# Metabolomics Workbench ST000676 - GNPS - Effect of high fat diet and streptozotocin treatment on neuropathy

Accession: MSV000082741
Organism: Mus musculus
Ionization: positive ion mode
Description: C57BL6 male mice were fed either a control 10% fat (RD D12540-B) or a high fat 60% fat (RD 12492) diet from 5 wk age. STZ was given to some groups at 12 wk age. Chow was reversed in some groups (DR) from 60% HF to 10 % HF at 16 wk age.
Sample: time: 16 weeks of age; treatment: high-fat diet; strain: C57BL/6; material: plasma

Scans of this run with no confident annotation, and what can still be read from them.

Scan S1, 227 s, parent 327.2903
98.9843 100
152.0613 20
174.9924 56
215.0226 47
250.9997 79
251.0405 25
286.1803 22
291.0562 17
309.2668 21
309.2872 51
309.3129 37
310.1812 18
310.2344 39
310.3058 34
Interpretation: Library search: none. No formula scored well.

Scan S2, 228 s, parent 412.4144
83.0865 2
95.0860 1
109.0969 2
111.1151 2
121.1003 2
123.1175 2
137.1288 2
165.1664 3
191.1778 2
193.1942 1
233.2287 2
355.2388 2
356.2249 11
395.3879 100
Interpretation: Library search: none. Tentative formulas, best first: C26H54NO2+ (score 0.94, explains 48%). Top candidate: [M+H]+ of C26H53NO2. Losses from the precursor: NH3 to 395.3879.

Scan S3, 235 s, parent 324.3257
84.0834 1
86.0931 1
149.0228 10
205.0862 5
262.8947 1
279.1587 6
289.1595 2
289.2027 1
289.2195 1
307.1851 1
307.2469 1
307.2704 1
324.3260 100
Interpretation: Tentative composition C21H42NO+. This ion alone may not settle the call.

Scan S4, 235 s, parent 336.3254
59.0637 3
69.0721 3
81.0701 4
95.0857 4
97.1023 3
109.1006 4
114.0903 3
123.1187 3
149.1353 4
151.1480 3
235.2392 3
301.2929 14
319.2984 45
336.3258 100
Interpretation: Tentative composition C22H42NO+.
Peak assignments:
  81.0701 C6H9+
  95.0857 C7H11+
  109.1006 C8H13+
  114.0903 C6H12NO+
  151.1480 C11H19+
  319.2984 C22H39O+
  336.3258 C22H42NO+ precursor

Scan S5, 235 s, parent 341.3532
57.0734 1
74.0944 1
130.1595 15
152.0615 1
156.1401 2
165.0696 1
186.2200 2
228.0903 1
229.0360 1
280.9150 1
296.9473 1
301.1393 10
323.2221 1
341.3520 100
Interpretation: Tentatively 1,1-dibutyl-3-dodecylurea, CCCCCCCCCCCCNC(=O)N(CCCC)CCCC or a related isomer (C21H44N2O, [M+H]+). Likely class: Organic carbonic acids and derivatives.
Peak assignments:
  130.1595 C8H20N+
  341.3520 C21H45N2O+ precursor
Candidates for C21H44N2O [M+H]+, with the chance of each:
  1,1-dibutyl-3-dodecylurea, CCCCCCCCCCCCNC(=O)N(CCCC)CCCC 60%
  none of these 40%

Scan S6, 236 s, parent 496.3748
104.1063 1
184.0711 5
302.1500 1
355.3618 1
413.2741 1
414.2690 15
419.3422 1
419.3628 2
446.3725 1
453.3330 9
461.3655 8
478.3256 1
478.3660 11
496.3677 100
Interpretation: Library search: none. No formula scored well. Losses from the precursor: H2O to 478.3660. By mass alone: 104.1063 C5H14NO+.

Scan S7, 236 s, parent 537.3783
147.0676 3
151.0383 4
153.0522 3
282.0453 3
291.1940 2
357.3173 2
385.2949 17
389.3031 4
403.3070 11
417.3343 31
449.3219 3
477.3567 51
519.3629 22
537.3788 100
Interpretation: Tentative composition C31H53O7+.
Peak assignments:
  151.0383 C8H7O3+
  291.1940 C18H27O3+
  357.3173 C25H41O+
  385.2949 C22H41O5+
  389.3031 C25H41O3+
  403.3070 C22H43O6+
  417.3343 C27H45O3+
  477.3567 C29H49O5+
  537.3788 C31H53O7+ precursor

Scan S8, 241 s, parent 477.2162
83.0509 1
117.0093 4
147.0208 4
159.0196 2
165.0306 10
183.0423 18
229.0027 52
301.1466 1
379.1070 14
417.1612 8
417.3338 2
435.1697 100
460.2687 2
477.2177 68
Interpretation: Tentative composition C22H39O7P2+. Likely class: Benzene and substituted derivatives.
Peak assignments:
  165.0306 C5H10O4P+
  229.0027 C5H11O6P2+
  379.1070 C15H25O7P2+
  417.1612 C19H31O6P2+
  435.1697 C19H33O7P2+
  477.2177 C22H39O7P2+ precursor
